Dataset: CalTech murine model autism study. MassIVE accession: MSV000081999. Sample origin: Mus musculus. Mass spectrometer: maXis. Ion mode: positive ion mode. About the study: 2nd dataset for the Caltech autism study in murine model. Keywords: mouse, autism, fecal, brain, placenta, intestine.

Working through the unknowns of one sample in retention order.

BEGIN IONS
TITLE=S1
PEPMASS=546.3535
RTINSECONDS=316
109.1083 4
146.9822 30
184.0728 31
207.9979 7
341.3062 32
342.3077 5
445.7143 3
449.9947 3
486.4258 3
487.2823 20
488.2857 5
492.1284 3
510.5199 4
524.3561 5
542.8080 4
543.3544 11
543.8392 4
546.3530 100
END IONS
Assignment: Composition C26H54NNaO7P+; not identified further. This scan alone may not settle the call.
Peak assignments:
146.9822 C2H5NaO4P+
207.9979 C3H8NNaO6P+
546.3530 C26H54NNaO7P+ (precursor)

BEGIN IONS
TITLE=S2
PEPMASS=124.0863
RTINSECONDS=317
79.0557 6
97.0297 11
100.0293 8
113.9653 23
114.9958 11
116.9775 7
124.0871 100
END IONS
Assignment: Ion formula probably C6H10N3+.

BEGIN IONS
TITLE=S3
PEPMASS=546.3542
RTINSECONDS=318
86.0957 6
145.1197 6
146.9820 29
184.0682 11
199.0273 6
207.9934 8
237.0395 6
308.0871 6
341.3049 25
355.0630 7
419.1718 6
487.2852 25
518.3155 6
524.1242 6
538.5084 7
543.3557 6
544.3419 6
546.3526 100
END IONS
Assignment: Ion formula probably C26H54NNaO7P+.

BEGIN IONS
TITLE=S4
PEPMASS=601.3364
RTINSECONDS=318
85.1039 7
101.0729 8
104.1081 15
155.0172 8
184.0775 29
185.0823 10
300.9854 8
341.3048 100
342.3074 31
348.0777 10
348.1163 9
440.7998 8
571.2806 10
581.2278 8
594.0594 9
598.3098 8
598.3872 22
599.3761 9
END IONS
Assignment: Tentatively the lipid LPI 18:0 (C27H53O12P, [M+H]+).

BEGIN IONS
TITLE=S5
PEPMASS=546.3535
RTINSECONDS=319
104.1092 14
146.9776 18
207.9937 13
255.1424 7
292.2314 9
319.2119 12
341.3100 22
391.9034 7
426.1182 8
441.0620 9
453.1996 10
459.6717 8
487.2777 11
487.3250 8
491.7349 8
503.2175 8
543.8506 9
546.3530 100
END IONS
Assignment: Ion formula probably C26H54NNaO7P+.

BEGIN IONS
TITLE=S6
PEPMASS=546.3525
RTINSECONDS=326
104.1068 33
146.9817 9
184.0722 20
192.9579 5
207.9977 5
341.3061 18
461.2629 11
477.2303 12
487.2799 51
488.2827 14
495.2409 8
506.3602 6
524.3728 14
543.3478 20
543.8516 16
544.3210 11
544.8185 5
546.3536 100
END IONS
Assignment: Tentatively the lipid LPC 18:0 (C26H54NO7P, [M+Na]+).
Peak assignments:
104.1068 C5H14NO+
146.9817 C2H5NaO4P+
207.9977 C3H8NNaO6P+
341.3061 C21H41O3+
461.2629 C21H43NaO7P+
487.2799 C23H45NaO7P+
546.3536 C26H54NNaO7P+ (precursor)

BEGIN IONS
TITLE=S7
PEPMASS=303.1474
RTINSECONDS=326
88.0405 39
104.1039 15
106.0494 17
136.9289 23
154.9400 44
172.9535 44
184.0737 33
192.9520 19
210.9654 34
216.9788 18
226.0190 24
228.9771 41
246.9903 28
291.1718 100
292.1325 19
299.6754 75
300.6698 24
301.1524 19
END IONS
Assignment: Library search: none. Formula: undetermined. Fragments with one fitting formula: 106.0494 C3H8NO3+.

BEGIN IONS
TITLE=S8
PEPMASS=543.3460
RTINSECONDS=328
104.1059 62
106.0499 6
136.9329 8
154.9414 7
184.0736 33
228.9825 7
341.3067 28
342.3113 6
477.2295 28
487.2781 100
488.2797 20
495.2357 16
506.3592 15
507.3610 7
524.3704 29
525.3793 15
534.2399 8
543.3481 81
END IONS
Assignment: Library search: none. Formula: undetermined. Fragments with one fitting formula: 106.0499 C3H8NO3+, 104.1059 C5H14NO+. Possible markers: 104.1059 (choline).

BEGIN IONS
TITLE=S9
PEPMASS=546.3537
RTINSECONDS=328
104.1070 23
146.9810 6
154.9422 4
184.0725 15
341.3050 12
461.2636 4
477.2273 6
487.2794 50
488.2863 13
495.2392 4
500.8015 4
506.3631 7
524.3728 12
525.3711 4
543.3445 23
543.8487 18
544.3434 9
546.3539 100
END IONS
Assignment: Probably LPC 18:0, C26H54NO7P, as [M+Na]+.
Peak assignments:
104.1070 C5H14NO+
146.9810 C2H5NaO4P+
341.3050 C21H41O3+
461.2636 C21H43NaO7P+
487.2794 C23H45NaO7P+
506.3631 C26H53NO6P+
546.3539 C26H54NNaO7P+ (precursor)

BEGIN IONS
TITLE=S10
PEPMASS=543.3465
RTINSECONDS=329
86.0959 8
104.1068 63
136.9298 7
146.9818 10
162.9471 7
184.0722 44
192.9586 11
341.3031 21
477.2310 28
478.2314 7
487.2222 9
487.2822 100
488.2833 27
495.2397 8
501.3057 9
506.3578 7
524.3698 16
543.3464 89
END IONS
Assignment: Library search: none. Formula: undetermined. Mass differences fit C4H8 to 487.2822. Fragments with one fitting formula: 104.1068 C5H14NO+, 86.0959 C5H12N+. Possible markers: 104.1068 (choline).

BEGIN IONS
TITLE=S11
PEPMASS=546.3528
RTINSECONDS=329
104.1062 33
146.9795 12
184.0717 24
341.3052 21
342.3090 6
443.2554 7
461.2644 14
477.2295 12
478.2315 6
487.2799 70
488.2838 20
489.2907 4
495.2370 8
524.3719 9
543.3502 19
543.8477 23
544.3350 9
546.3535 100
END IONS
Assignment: Tentatively the lipid LPC 18:0 (C26H54NO7P, [M+Na]+).
Peak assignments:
104.1062 C5H14NO+
341.3052 C21H41O3+
461.2644 C21H43NaO7P+
487.2799 C23H45NaO7P+
489.2907 C23H47NaO7P+
546.3535 C26H54NNaO7P+ (precursor)

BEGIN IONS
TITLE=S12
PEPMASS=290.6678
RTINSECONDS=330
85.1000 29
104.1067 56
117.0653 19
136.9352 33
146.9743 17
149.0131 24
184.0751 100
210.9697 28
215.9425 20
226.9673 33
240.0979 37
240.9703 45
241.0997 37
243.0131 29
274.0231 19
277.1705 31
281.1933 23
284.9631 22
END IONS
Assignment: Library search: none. Formula: undetermined. Fragments with one fitting formula: 85.1000 C6H13+.

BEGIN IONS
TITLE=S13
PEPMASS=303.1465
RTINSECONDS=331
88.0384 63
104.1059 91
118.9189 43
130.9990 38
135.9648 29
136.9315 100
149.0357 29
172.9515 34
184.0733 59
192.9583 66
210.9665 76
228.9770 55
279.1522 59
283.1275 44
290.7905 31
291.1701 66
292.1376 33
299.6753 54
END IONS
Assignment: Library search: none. Formula: undetermined. Fragments with one fitting formula: 104.1059 C5H14NO+, 88.0384 C3H6NO2+. Possible markers: 104.1059 (choline).

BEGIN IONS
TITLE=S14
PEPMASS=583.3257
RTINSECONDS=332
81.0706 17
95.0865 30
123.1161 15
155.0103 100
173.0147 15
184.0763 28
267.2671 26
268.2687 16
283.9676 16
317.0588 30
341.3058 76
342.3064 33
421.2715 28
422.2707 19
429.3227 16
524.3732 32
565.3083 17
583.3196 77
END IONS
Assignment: Ion formula probably C32H48NaO8+. This scan alone may not settle the call.

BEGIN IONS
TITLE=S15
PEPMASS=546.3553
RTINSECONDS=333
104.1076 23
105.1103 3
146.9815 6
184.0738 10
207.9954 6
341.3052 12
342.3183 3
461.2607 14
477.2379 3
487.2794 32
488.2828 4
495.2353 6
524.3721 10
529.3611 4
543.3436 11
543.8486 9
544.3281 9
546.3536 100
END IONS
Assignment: Tentatively the lipid LPC 18:0 (C26H54NO7P, [M+Na]+).
Peak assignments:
104.1076 C5H14NO+
146.9815 C2H5NaO4P+
341.3052 C21H41O3+
461.2607 C21H43NaO7P+
487.2794 C23H45NaO7P+
546.3536 C26H54NNaO7P+ (precursor)

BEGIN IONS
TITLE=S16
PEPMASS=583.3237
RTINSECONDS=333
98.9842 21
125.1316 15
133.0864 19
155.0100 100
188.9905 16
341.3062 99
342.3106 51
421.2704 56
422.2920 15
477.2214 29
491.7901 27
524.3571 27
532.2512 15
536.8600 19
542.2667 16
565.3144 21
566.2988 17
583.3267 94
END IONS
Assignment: Ion formula probably C32H48NaO8+. This scan alone may not settle the call.
Peak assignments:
125.1316 C9H17+
341.3062 C21H41O3+
421.2704 C26H38NaO3+
565.3144 C32H46NaO7+
583.3267 C32H48NaO8+ (precursor)

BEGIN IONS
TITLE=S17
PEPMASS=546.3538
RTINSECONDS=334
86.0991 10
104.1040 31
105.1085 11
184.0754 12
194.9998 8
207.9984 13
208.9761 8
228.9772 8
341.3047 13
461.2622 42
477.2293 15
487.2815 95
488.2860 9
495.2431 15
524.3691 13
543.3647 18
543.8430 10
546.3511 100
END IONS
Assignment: Tentatively the lipid LPC 18:0 (C26H54NO7P, [M+Na]+).
Peak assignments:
184.0754 C12H10NO+
207.9984 C3H8NNaO6P+
341.3047 C21H41O3+
461.2622 C21H43NaO7P+
487.2815 C23H45NaO7P+
546.3511 C26H54NNaO7P+ (precursor)

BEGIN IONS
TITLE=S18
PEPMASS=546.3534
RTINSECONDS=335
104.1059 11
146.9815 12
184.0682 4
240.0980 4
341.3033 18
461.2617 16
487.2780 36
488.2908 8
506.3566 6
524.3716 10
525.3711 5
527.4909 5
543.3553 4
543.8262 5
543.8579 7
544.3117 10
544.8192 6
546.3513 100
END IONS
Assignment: Ion formula probably C26H54NNaO7P+.
Peak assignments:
104.1059 C5H14NO+
146.9815 C2H5NaO4P+
341.3033 C21H41O3+
461.2617 C21H43NaO7P+
487.2780 C23H45NaO7P+
546.3513 C26H54NNaO7P+ (precursor)

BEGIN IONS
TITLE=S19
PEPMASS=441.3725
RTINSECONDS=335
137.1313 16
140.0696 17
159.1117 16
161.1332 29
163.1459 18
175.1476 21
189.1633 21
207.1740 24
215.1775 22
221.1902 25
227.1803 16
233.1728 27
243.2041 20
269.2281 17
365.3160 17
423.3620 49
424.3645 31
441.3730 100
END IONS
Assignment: Composition C30H49O2+; not identified further.

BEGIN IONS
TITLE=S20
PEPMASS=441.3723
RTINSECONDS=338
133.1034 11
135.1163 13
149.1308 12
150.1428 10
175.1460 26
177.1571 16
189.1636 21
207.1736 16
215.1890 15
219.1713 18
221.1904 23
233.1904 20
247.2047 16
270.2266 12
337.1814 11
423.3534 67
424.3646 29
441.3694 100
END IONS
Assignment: Composition C30H49O2+; not identified further. Much of the strong signal is not assigned to this ion.

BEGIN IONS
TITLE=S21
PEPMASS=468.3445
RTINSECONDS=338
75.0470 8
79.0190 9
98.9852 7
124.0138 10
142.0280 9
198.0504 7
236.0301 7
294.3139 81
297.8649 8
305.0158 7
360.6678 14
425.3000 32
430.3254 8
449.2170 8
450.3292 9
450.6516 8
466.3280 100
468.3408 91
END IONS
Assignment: Ion formula probably C23H51NO6P+.

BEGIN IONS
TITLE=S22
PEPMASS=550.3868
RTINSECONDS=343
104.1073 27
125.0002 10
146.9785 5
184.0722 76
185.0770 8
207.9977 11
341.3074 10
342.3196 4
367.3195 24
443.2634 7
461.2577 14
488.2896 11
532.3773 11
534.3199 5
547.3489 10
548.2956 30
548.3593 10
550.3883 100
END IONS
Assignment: Probably LPC 20:1, C28H56NO7P, as [M+H]+.
Peak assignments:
104.1073 C5H14NO+
125.0002 C2H6O4P+
184.0722 C5H15NO4P+
367.3195 C23H43O3+
532.3773 C28H55NO6P+
550.3883 C28H57NO7P+ (precursor)

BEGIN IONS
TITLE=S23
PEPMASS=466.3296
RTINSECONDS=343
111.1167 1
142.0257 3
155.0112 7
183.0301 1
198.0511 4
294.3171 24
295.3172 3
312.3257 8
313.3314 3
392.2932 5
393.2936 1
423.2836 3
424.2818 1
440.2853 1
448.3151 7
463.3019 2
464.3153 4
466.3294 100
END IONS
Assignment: Composition C23H49NO6P+; not identified further.
Peak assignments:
111.1167 C8H15+
142.0257 C2H9NO4P+
155.0112 C3H8O5P+
198.0511 C5H13NO5P+
312.3257 C20H42NO+
392.2932 C20H43NO4P+
423.2836 C21H44O6P+
424.2818 C20H43NO6P+
448.3151 C23H47NO5P+
466.3294 C23H49NO6P+ (precursor)

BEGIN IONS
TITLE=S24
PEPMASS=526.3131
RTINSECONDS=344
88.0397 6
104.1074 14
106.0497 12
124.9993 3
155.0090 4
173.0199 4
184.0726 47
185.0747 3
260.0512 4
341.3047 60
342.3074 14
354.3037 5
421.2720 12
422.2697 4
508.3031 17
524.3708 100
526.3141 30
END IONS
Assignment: Composition C24H49NO9P+; not identified further.
Peak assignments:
88.0397 C3H6NO2+
104.1074 C5H14NO+
106.0497 C3H8NO3+
173.0199 C3H10O6P+
184.0726 C5H15NO4P+
341.3047 C21H41O3+
421.2720 C21H42O6P+
508.3031 C24H47NO8P+
526.3141 C24H49NO9P+ (precursor)

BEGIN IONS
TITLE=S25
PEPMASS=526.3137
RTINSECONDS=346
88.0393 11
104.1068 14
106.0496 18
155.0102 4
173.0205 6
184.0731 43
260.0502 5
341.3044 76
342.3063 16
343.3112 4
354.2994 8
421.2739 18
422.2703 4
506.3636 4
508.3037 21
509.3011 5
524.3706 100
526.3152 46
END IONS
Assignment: Composition C24H49NO9P+; not identified further.
Peak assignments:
88.0393 C3H6NO2+
104.1068 C5H14NO+
106.0496 C3H8NO3+
173.0205 C3H10O6P+
184.0731 C5H15NO4P+
341.3044 C21H41O3+
354.2994 C21H40NO3+
508.3037 C24H47NO8P+
526.3152 C24H49NO9P+ (precursor)
